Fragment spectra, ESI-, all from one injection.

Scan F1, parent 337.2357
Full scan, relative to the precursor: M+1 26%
data = [(337.236, 14, "C18H34NaO4- (precursor)"), (255.233, 100, "C16H31O2- (C2H3NaO2 lost)"), (131.767, 8), (84.506, 10), (64.902, 9), (62.846, 9), (54.803, 8)]
Annotation?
Tentative composition C18H34NaO4-. Another ion of the same compound would help confirm this. It comes off at 26.0 min. Energy setting: 30.

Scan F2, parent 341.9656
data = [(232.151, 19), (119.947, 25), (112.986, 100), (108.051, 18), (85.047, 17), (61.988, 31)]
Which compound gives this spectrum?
Reads as inorganic or metal-containing ion. This scan alone may not settle the call. The spectrum may be mixed. It comes off at 26.0 min. Energy setting: 30.

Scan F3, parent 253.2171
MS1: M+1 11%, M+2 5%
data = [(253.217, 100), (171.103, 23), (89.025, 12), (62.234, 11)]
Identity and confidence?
Tentative composition C16H29O2-. This scan alone may not settle the call. It comes off at 26.0 min. Energy setting: 30.

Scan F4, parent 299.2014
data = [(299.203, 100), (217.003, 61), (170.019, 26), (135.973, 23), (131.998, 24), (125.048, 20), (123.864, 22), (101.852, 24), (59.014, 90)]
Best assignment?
Tentative composition C20H27O2-. This scan alone may not settle the call. The spectrum may be mixed. It comes off at 26.0 min. Energy setting: 30.

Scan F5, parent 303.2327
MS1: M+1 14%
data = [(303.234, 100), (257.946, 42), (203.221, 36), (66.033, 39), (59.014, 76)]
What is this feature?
Ion formula C20H31O2-; adduct and structure open. This scan alone may not settle the call. It comes off at 26.0 min. Energy setting: 30.

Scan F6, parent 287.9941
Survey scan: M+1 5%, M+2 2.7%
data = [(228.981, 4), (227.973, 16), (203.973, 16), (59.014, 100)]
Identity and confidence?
Neutral losses: C2H4O2 to 227.973. Formula candidates: C8H8N3O5P2- 0.72; C6H11NO8PS- 0.22. If right, neutral C8H9N3O5P2, [M-H]-. Under C8H8N3O5P2-: assigned ions: 227.973 C6H4N3O3P2-, 203.973 C4H4N3O3P2-, 59.014 C2H3O2-. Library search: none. It comes off at 26.0 min. Energy setting: 30.

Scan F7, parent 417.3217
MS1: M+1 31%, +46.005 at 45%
data = [(171.028, 16), (114.112, 13), (101.853, 14), (59.014, 100, "C2H3O2-"), (53.990, 12)]
Which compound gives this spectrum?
Tentative composition C23H45O6-. It comes off at 26.0 min. Energy setting: 30.

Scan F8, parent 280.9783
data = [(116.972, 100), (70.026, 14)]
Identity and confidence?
Reads as salt cluster ion (C6H9O6ClNa3-). This scan alone may not settle the call. The spectrum may be mixed. It comes off at 26.0 min. Energy setting: 30.

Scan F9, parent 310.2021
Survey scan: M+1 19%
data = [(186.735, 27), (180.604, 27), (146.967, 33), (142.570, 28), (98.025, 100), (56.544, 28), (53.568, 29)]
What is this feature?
Tentative composition C17H28NO4-. This scan alone may not settle the call. Much of the strong signal is not assigned to this ion. It comes off at 26.0 min. Energy setting: 30.

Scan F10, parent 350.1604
data = [(220.963, 14), (193.124, 14, "C12H17O2-"), (186.056, 15, "C11H8NO2-"), (156.958, 17), (121.029, 100, "C7H5O2-"), (59.970, 16), (59.014, 44, "C2H3O2-")]
Identity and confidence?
Tentative composition C18H24NO6-. The spectrum may be mixed. It comes off at 26.0 min. Energy setting: 30.

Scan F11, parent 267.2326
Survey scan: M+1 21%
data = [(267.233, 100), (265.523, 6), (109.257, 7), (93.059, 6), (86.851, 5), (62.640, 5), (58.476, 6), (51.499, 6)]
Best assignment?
Tentative composition C17H31O2-. This scan alone may not settle the call. It comes off at 26.0 min. Energy setting: 30.

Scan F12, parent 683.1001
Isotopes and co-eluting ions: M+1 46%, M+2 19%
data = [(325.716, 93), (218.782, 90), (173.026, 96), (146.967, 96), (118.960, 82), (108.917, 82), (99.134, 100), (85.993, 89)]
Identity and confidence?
Reads as inorganic or metal-containing ion. It comes off at 26.0 min. Energy setting: 30.

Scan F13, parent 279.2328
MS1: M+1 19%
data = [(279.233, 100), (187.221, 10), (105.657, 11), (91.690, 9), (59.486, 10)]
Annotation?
Ion formula C18H31O2-; adduct and structure open. This scan alone may not settle the call. It comes off at 26.1 min. Energy setting: 30.

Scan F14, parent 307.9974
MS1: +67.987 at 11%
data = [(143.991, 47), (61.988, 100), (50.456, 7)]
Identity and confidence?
Reads as salt cluster ion (C6H9NO9Na3-). It comes off at 26.1 min. Energy setting: 30.

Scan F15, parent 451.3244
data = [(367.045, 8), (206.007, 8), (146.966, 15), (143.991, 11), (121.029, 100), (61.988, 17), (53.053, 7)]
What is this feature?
Formula candidates: C27H47O3S- 0.20. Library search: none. The spectrum may be mixed. It comes off at 26.1 min. Energy setting: 30.

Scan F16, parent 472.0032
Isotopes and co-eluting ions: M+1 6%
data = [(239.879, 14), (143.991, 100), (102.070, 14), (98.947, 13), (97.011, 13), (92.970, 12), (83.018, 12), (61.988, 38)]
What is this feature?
Formula candidates: C13H14NO16S- 0.26; C13H16NO14P2- 0.14. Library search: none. It comes off at 26.1 min. Energy setting: 30.

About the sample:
Organism: Caenorhabditis elegans
Acquired on: Thermo Orbitrap ID-X Tribrid
This injection: material: whole worms (day 1 adults); genotype: wild type; method: negative mode lipidomics, C18; medium: NGM plates with OP50, 51 mM NaCl; time: day 1 adult; chromatography: Reversed phase; Thermo Accucore Vanquish C18+ UHPLC (100 x 2.1mm, 1.5um)
Data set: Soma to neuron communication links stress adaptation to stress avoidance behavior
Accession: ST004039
